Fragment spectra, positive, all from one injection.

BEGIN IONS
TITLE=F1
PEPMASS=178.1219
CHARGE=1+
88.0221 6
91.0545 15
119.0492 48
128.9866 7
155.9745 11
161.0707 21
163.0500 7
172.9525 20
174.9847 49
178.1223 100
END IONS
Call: The ion is C11H16NO+. A better scan would help confirm this. Retention 43 s.

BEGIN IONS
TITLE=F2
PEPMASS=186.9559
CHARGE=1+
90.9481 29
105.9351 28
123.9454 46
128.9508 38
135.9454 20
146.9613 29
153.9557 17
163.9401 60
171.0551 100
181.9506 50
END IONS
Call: Likely inorganic or metal-containing ion. Estimated probability 0.80. Retention 38 s.

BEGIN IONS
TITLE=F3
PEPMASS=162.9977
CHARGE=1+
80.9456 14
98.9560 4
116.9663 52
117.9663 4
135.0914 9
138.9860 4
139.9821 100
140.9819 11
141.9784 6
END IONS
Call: Likely inorganic or metal-containing ion. Estimated probability 0.80. Retention 37 s.

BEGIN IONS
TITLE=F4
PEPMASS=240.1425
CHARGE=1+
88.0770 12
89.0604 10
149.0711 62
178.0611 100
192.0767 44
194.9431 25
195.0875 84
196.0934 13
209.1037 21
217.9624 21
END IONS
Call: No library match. Formula: undetermined. By mass alone: 89.0604 C4H9O2+, 88.0770 C4H10NO+. Retention 38 s.

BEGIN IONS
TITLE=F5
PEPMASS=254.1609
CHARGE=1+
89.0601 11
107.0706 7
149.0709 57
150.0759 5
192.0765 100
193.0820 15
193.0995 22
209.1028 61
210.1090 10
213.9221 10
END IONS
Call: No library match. Formula: undetermined. Mass differences fit C2H7N to 209.1028. By mass alone: 107.0706 C4H11O3+, 89.0601 C4H9O2+. Retention 36 s.

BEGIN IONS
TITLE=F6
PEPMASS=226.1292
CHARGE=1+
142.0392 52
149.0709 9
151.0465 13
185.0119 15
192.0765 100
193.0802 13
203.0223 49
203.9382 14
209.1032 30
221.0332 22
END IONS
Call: Best ion formula, uncertain: C9H16N5O2+. Much of the strong signal is not assigned to this ion. Retention 48 s.

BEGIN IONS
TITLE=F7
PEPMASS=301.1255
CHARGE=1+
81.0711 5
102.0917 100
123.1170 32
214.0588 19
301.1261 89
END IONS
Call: Best ion formula, uncertain: C13H18N4NaO3+. This ion alone may not settle the call. Estimated probability 0.77. Retention 53 s.
Peak assignments: 301.1261 precursor; 214.0588 C9H9N3NaO2+ (C4H9NO lost); 123.1170 C9H15+; 102.0917 C5H12NO+; 81.0711 C6H9+

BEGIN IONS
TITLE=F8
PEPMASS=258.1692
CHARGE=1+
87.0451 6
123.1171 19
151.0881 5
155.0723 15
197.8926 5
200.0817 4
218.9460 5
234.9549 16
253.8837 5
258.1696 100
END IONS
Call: Best ion formula, uncertain: C13H24NO4+. Retention 52 s.

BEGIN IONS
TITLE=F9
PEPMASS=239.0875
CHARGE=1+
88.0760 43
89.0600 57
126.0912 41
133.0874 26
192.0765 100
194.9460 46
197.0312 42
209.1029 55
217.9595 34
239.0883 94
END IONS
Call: Best ion formula, uncertain: C10H16NaO5+. This ion alone may not settle the call. Much of the strong signal is not assigned to this ion. Retention 43 s.

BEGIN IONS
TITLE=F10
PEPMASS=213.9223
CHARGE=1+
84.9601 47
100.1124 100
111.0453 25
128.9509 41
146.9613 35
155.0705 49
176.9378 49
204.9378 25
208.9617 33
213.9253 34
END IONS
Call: Reads as iron adduct ion (FeC5H3N2O2Cl+). A better scan would help confirm this. Estimated probability 0.80. Retention 36 s.

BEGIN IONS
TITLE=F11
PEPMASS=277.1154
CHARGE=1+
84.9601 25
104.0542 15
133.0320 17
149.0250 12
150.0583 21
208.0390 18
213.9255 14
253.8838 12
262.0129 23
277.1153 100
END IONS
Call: Reads as calcium adduct ion (CaC11H25O3S+). Estimated probability 0.57. Retention 37 s.

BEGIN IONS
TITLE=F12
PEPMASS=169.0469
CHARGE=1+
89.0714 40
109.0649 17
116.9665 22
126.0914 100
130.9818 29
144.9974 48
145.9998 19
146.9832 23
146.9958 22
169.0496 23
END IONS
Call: Best ion formula, uncertain: C6H10NaO4+. A better scan would help confirm this. Much of the strong signal is not assigned to this ion. Retention 50 s.

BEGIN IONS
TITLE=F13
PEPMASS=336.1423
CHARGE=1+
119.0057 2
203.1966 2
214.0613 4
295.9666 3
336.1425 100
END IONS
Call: Best ion formula, uncertain: C16H19N5NaO2+. This ion alone may not settle the call. Retention 53 s.

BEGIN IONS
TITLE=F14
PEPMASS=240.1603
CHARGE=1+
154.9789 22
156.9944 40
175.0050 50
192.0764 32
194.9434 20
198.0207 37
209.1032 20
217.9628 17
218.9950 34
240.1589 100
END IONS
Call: Best ion formula, uncertain: C13H22NO3+. This ion alone may not settle the call. Much of the strong signal is not assigned to this ion. Retention 43 s.

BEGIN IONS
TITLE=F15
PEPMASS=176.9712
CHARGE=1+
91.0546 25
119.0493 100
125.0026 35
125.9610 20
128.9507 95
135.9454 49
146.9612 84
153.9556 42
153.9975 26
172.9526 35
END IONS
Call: Reads as iron adduct ion (FeC3H7NO4+). Estimated probability 0.94. Retention 55 s.

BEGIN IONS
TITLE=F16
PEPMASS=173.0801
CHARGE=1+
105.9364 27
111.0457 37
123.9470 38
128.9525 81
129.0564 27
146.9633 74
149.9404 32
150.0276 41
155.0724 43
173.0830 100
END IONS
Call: The ion is C8H13O4+. A better scan would help confirm this. Much of the strong signal is not assigned to this ion. Retention 48 s.

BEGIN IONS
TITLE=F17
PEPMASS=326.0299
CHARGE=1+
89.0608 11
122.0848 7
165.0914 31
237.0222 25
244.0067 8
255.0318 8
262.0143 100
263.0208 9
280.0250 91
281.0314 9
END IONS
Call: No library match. Candidate ion formulas, none certain: C11H13NNaO7S+ (75% of fragment height). Mass differences fit CH2O2 to 280.0250, CH2O2 + H2O to 262.0143. By mass alone: 89.0608 C4H9O2+. Retention 49 s.

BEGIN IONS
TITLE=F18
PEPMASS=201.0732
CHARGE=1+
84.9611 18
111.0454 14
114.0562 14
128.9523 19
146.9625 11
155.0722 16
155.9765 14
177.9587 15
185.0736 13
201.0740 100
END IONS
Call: Reads as calcium adduct ion (CaC9H18Cl+). Estimated probability 0.53. Retention 39 s.

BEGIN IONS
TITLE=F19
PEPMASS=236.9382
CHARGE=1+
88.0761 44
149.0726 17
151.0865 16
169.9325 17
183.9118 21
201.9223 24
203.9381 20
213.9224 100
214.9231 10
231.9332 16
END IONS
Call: Likely inorganic or metal-containing ion. Estimated probability 0.80. Retention 43 s.

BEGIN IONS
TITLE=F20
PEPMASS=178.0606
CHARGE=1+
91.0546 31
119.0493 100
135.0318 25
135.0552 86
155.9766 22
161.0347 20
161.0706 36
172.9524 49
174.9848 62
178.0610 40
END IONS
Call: The ion is C8H8N3O2+. Retention 39 s.

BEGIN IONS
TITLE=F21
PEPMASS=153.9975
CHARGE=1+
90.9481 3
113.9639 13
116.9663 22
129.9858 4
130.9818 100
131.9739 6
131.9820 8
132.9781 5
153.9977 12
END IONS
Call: Likely inorganic or metal-containing ion. Estimated probability 0.80. Retention 54 s.

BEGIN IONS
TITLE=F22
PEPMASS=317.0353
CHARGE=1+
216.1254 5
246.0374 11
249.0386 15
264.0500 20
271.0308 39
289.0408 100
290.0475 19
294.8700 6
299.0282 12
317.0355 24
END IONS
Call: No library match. Candidate ion formulas, none certain: C12H10N2NaO7+ (64% of fragment height). Mass differences fit CO to 289.0408, CH2O2 to 271.0308. Retention 47 s.

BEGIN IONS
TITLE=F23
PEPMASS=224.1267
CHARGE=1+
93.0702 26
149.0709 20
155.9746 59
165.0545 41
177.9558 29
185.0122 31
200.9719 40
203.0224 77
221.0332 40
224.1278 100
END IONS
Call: Best ion formula, uncertain: C12H18NO3+. A better scan would help confirm this. Much of the strong signal is not assigned to this ion. Retention 55 s.

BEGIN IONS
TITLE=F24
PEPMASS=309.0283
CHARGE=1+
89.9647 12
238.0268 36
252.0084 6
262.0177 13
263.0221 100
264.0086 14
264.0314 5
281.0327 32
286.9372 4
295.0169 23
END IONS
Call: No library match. Candidate ion formulas, none certain: C11H9N4O5S+ (78% of fragment height). Mass differences fit CO to 281.0327, CH3NO to 264.0086, CH2O2 to 263.0221. Retention 49 s.

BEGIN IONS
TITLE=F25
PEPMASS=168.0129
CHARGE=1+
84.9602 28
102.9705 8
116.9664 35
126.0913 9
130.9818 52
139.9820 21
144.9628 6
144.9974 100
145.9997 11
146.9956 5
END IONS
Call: Likely inorganic or metal-containing ion. A better scan would help confirm this. Estimated probability 0.78. Retention 43 s.

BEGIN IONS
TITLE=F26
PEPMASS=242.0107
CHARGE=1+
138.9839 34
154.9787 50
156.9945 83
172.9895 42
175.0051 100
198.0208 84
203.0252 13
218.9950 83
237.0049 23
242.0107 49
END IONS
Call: Reads as iron adduct ion (FeC8H12NO4+). Estimated probability 0.91. Retention 45 s.

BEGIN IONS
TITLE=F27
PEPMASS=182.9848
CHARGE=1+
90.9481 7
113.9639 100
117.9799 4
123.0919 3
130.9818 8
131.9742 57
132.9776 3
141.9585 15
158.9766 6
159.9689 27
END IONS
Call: Likely inorganic or metal-containing ion. Estimated probability 0.80. Retention 40 s.

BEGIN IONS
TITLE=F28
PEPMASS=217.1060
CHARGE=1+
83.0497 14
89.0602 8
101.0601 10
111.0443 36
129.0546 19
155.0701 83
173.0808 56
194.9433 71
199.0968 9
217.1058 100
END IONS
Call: Tentatively Lactone G (AA-DEG), O=C1CCCCC(=O)OCCOCCO1 (C10H16O5, [M+H]+). A better scan would help confirm this. Estimated probability 0.56. Retention 53 s.
Candidates for C10H16O5 [M+H]+, with the chance of each: 0.56 Lactone G (AA-DEG), O=C1CCCCC(=O)OCCOCCO1; 0.44 something else
Peak assignments: 217.1058 precursor; 199.0968 C10H15O4+ (H2O lost); 173.0808 C8H13O4+ (C2H4O lost); 129.0546 C6H9O3+ (C4H8O2 lost); 111.0443 C6H7O2+; 101.0601 C5H9O2+; 89.0602 C4H9O2+; 83.0497 C5H7O+

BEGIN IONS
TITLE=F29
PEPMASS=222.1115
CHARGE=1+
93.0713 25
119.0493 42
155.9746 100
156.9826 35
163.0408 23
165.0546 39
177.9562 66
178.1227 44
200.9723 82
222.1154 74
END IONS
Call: The ion is C12H16NO3+. A better scan would help confirm this. Much of the strong signal is not assigned to this ion. Retention 44 s.

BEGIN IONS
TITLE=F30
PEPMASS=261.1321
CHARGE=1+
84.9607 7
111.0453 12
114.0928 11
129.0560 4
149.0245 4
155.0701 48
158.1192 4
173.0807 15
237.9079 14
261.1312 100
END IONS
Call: Reads as magnesium adduct ion (MgC12H19N3O2+). Estimated probability 0.65. Retention 45 s.

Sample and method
Organism: Homo sapiens
Acquired on: Q Exactive
Preparation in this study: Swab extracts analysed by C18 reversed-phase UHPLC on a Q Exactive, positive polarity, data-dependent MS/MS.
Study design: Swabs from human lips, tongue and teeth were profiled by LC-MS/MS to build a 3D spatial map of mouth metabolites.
Material: mouth swab
Method: C18 RP-UHPLC, Q Exactive, positive mode
Data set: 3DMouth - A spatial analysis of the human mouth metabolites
